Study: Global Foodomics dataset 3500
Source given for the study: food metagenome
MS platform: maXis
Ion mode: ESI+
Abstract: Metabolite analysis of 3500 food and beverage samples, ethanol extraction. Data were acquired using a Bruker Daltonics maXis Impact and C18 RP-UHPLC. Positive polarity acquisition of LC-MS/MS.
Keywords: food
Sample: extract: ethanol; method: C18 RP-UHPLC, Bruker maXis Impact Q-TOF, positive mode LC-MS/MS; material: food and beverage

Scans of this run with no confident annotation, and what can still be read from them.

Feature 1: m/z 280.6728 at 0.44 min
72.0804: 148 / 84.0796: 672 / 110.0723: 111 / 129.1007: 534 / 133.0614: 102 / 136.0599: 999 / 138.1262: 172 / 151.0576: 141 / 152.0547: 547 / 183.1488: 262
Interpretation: By mass alone: 72.0804 C4H10N+.

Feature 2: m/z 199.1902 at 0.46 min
60.0558: 125 / 69.0683: 244 [C5H9+ loss of C5H14N4] / 72.0798: 999 [C4H10N+ loss of C6H13N3] / 97.0746: 383 [C5H9N2+ loss of C5H14N2] / 103.0528: 90 [C8H7+ loss of C2H16N4] / 114.1016: 742 [C5H12N3+ loss of C5H11N] / 120.0781: 58 / 128.1163: 122 [C6H14N3+ loss of C4H9N] / 131.1259: 61 [C5H15N4+ loss of C5H8] / 199.1920: 178
Interpretation: [M+H]+ of C10H22N4; best candidate, uncertain: 1-(4-aminobutyl)-2-(3-methylbut-2-enyl)guanidine, CC(C)=CCNC(=N)NCCCCN. Likely class: Organonitrogen compounds.
Structure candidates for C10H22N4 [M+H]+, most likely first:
  0.52 1-(4-aminobutyl)-2-(3-methylbut-2-enyl)guanidine, CC(C)=CCNC(=N)NCCCCN
  0.04 C=CC(C)(C)NC(=N)NCCCCN (in silico)
  0.44 none of these

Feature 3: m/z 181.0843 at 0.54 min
91.0528: 999 [C7H7+ loss of C3H6O3] / 103.0524: 411 [C8H7+ loss of C2H6O3] / 121.0631: 418 [C8H9O+ loss of C2H4O2] / 123.0430: 827 [C7H7O2+ loss of C3H6O] / 133.0266: 837 [C8H5O2+ loss of C2H8O] / 137.0567: 235 [C8H9O2+ loss of C2H4O] / 147.0413: 259 [C9H7O2+ loss of CH6O] / 151.0368: 327 [C8H7O3+ loss of C2H6] / 166.0604: 365 / 181.0838: 215 [C10H13O3+ precursor]
Interpretation: Likely formula C10H12O3 ([M+H]+, ion C10H13O3+).

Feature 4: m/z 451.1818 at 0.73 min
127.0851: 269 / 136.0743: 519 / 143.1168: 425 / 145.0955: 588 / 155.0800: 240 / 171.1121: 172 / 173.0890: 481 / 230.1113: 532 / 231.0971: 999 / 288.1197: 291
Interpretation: No confident match or formula.

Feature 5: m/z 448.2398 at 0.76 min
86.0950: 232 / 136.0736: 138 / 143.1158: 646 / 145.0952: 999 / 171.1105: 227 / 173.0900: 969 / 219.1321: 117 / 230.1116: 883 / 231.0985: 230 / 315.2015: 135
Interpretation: By mass alone: 86.0950 C5H12N+. Candidate ion formulas, none certain: C23H34N3O6+ (score 0.17, explains 91%).

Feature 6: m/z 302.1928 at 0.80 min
81.0694: 61 [C6H9+] / 84.0784: 123 [C5H10N+] / 101.0194: 38 / 102.0904: 999 [C5H12NO+] / 123.1149: 464 [C9H15+ loss of C6H13NO5] / 124.1156: 37 / 128.1059: 169 [C7H14NO+ loss of C8H14O4] / 129.1019: 60 / 187.1063: 78 / 302.1944: 365 [C15H28NO5+ precursor]
Interpretation: [M+H]+ of C15H27NO5; best candidate, uncertain: CC1(C)CC(OC(=O)CCC(=O)O)CC(C)(C)N1CCO.
Structure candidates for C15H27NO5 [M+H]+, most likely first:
  0.65 CC1(C)CC(OC(=O)CCC(=O)O)CC(C)(C)N1CCO
  0.05 CC1(C)CC(O)CC(C)(C)N1CCOC(=O)CCC(=O)O
  0.04 CCON1C(C)(C)CC(OC(=O)CCC(=O)O)CC1(C)C
  0.03 CC(O)N1C(C)(C)CC(OC(=O)CCC(=O)O)CC1(C)C
  0.23 none of these

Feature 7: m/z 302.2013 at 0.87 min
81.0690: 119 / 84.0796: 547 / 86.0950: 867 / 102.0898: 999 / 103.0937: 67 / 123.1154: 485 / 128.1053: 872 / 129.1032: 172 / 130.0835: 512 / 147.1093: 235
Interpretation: By mass alone: 147.1093 C6H15N2O2+, 86.0950 C5H12N+, 84.0796 C5H10N+.

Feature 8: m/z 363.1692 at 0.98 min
70.0629: 68 [C4H8N+] / 72.0795: 155 [C4H10N+] / 113.0686: 999 [C5H9N2O+] / 114.0729: 82 / 161.0724: 434 [C6H13N2OS+] / 175.1054: 207 [C7H15N2O3+ loss of C7H12N2O2S] / 188.0709: 136 [C8H14NO2S+ loss of C6H13N3O3] / 189.0669: 166 [C7H13N2O2S+ loss of C7H14N2O3] / 203.1223: 76 / 205.0974: 64 [C8H17N2O2S+ loss of C6H10N2O3]
Interpretation: Tentative composition C14H27N4O5S+.
